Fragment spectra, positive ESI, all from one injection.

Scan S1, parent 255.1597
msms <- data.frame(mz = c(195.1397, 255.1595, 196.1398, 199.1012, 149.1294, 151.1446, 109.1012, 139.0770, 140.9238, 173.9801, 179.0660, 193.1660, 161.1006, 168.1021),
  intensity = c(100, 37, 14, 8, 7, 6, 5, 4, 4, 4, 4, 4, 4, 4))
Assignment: Tentative composition C14H23O4+. This scan alone may not settle the call. Retention 3.4 min.

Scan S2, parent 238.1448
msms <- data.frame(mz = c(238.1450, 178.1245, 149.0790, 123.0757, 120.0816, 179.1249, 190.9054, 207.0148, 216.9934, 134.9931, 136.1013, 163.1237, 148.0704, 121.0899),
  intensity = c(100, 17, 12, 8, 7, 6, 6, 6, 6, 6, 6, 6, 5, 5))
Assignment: Composition C13H20NO3+; not identified further. This scan alone may not settle the call. Retention 3.4 min.

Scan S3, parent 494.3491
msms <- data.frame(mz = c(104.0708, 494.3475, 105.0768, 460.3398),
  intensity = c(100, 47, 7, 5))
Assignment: Tentative composition C28H48NO6+. Class: Steroids and steroid derivatives. Retention 3.5 min.

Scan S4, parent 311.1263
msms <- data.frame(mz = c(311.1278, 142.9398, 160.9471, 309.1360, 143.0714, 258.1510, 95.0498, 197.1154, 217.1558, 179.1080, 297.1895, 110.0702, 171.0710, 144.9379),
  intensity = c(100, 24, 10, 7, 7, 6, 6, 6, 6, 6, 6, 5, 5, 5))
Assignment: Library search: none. No confident formula. Small ions: 143.0714 C7H11O3+, 95.0498 C6H7O+. Retention 3.6 min.

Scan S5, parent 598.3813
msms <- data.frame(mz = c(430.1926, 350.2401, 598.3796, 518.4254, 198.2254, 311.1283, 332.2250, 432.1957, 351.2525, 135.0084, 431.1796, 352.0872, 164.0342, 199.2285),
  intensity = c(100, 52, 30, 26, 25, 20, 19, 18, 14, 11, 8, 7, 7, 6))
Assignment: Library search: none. No confident formula. Neutral losses: SO3 to 518.4254. Retention 3.7 min.

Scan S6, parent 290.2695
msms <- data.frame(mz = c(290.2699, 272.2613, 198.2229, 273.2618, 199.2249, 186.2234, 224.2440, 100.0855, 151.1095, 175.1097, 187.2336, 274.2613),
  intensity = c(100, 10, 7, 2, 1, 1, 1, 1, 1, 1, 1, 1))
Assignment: Tentative composition C16H36NO3+. This scan alone may not settle the call. Retention 3.7 min.

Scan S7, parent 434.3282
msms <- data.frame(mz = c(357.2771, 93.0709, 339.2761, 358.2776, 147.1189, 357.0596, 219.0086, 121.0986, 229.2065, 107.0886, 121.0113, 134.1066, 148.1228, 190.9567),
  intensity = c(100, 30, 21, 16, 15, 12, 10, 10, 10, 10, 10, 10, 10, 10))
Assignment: Tentative composition C26H44NO4+. Class: Steroids and steroid derivatives. Retention 3.8 min.

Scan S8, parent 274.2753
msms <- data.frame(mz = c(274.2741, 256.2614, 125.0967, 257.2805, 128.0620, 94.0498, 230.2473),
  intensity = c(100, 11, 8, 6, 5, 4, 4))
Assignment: Tentative composition C16H36NO2+. Retention 3.8 min.

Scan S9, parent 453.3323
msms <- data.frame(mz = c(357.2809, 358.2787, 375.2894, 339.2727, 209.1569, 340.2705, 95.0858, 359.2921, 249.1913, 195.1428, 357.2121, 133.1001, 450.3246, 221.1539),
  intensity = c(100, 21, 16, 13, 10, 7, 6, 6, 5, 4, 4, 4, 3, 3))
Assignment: Fragment formulas: 375.2894 C24H39O3+, 359.2921 C19H39N2O4+, 357.2809 C24H37O2+, 95.0858 C7H11+. Tentative composition C25H45N2O5+. Retention 3.8 min.

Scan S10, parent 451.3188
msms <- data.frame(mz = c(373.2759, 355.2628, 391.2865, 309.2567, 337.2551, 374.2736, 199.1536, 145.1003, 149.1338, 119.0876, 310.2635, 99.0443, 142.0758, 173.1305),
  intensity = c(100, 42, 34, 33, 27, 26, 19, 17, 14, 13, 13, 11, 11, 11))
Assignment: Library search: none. No confident formula. Small ions: 149.1338 C11H17+. Retention 3.9 min.

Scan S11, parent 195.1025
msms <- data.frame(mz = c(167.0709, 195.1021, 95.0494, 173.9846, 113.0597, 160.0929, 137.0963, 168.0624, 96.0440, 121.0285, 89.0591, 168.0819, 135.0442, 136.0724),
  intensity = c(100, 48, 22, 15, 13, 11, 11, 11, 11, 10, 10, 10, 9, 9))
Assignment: C11H15O3+; most likely C11H14O3 as [M+H]+. No structure assigned. Retention 4.0 min.

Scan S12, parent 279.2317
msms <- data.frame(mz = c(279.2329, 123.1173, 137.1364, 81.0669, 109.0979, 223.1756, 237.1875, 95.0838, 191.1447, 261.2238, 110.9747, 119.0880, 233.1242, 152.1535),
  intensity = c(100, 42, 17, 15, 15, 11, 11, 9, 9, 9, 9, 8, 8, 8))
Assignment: Fragments: 191.1447 C13H19O+, 123.1173 C9H15+. Composition C18H31O2+; not identified further. Retention 4.6 min.

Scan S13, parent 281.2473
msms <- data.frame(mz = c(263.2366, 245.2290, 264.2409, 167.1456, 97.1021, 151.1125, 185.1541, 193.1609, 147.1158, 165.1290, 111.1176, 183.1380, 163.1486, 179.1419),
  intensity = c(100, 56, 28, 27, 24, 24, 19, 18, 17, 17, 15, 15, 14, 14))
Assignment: Main product ions: 263.2366 C18H31O+, 185.1541 C11H21O2+, 183.1380 C11H19O2+, 151.1125 C10H15O+, 111.1176 C8H15+, 97.1021 C7H13+. Composition C18H33O2+; not identified further. Retention 5.0 min.

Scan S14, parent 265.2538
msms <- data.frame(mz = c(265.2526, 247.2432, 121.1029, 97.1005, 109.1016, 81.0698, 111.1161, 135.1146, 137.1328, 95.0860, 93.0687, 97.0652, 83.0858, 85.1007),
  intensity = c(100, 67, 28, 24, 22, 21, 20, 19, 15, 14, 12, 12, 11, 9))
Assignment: Main product ions: 247.2432 C18H31+, 109.1016 C8H13+, 97.1005 C7H13+, 81.0698 C6H9+. Probably FA 18:1, C18H34O2, as [M+H-H2O]+. Retention 5.4 min.

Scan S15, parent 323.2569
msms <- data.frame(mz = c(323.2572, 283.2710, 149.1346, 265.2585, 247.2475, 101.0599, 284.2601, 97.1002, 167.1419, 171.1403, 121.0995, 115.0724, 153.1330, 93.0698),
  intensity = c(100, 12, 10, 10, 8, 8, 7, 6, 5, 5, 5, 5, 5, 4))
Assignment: Tentative composition C20H35O3+. Retention 5.4 min.

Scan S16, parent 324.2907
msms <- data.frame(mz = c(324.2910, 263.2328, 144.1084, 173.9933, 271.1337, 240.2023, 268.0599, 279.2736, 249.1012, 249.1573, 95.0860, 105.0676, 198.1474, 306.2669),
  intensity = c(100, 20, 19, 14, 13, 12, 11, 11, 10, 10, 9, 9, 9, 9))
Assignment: Tentative composition C20H38NO2+. Retention 5.5 min.

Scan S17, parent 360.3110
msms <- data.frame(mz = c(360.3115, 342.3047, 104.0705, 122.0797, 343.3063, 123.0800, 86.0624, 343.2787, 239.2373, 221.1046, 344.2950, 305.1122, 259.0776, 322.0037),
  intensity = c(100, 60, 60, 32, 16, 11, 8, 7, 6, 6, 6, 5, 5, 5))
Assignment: Tentative composition C20H42NO4+. This scan alone may not settle the call. Retention 5.6 min.

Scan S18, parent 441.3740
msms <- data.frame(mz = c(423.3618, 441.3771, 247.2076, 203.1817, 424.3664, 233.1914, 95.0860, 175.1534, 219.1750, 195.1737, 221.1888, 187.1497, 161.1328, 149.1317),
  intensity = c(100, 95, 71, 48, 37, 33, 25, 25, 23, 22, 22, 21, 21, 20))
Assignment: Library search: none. No confident formula. Small ions: 161.1328 C12H17+, 95.0860 C7H11+. Retention 5.6 min.

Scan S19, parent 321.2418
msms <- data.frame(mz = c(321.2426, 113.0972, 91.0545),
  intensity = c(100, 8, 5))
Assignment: Tentative composition C18H34NaO3+. Another ion of the same compound would help confirm this. Retention 5.6 min.

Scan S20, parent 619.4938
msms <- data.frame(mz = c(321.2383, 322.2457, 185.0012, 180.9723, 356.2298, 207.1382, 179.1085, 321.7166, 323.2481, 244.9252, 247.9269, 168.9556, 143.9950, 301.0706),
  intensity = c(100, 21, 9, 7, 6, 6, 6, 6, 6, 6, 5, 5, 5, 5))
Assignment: Tentative composition C38H67O6+. This scan alone may not settle the call. Much of the strong signal is not assigned to this ion. Retention 5.7 min.

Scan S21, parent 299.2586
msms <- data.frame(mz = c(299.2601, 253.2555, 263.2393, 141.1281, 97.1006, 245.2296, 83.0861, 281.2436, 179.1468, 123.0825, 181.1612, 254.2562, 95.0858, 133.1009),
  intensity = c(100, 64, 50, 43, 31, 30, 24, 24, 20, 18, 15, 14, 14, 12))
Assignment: Composition C18H35O3+; not identified further. This scan alone may not settle the call. Retention 5.7 min.

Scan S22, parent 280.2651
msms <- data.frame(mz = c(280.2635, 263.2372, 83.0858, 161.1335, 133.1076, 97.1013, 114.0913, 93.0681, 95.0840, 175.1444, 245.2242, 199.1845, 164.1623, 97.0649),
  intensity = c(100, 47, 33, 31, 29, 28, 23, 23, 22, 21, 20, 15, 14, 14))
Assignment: A weak lead: FA 18:2 amide, C18H33NO, [M+H]+. Retention 5.8 min.

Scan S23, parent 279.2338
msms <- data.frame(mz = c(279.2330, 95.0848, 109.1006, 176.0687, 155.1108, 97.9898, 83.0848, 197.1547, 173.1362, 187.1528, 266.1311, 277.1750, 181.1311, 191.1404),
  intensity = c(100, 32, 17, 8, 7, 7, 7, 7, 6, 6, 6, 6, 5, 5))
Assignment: Main product ions: 109.1006 C8H13+, 95.0848 C7H11+, 83.0848 C6H11+. Tentative composition C18H31O2+. Retention 6.0 min.

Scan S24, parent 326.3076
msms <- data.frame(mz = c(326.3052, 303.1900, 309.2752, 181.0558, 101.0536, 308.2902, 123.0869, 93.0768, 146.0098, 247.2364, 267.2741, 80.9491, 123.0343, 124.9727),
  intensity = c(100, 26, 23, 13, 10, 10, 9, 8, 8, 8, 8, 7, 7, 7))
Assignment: Composition C20H40NO2+; not identified further. This scan alone may not settle the call. Retention 6.0 min.

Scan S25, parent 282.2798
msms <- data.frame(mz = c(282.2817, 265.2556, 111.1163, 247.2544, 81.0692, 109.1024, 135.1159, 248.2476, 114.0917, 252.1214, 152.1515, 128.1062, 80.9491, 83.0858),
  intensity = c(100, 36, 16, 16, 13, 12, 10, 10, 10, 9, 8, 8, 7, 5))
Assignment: Composition C18H36NO+; not identified further. This scan alone may not settle the call. Retention 6.3 min.

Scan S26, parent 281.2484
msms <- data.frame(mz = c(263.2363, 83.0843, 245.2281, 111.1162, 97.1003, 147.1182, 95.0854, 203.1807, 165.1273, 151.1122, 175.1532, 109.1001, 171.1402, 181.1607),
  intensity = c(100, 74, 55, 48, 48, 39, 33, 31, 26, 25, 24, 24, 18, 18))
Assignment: Main product ions: 263.2363 C18H31O+, 245.2281 C18H29+, 203.1807 C15H23+, 111.1162 C8H15+, 97.1003 C7H13+, 95.0854 C7H11+. C18H33O2+; most likely C18H32O2 as [M+H]+. No structure assigned. Retention 6.5 min.

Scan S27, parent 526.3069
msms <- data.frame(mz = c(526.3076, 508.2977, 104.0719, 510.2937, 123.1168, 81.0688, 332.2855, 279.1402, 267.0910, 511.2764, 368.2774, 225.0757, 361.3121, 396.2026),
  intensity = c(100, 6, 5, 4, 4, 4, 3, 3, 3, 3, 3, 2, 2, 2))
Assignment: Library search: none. No confident formula. Neutral losses: H2O to 508.2977. Small ions: 123.1168 C9H15+. Retention 6.5 min.

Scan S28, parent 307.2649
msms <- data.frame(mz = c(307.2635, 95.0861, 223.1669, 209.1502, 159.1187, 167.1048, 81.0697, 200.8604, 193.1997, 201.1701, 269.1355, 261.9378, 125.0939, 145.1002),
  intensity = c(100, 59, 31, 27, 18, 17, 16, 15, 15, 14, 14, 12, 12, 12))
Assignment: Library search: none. No confident formula. Small ions: 95.0861 C7H11+, 81.0697 C6H9+. Retention 6.7 min.

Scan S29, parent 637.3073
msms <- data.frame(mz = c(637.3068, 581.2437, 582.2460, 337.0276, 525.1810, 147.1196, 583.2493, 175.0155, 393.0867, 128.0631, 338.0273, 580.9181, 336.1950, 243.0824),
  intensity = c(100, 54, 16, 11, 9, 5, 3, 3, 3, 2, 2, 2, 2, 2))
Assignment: Tentative composition C33H51O8P2+. Retention 6.7 min.
Structure candidates for C33H50O8P2 [M+H]+, most likely first: 0.47 CC(C)(C)c1ccc(OP2(=O)OCC3(CO2)COP(=O)(Oc2ccc(C(C)(C)C)cc2C(C)(C)C)OC3)c(C(C)(C)C)c1; 0.53 none of these
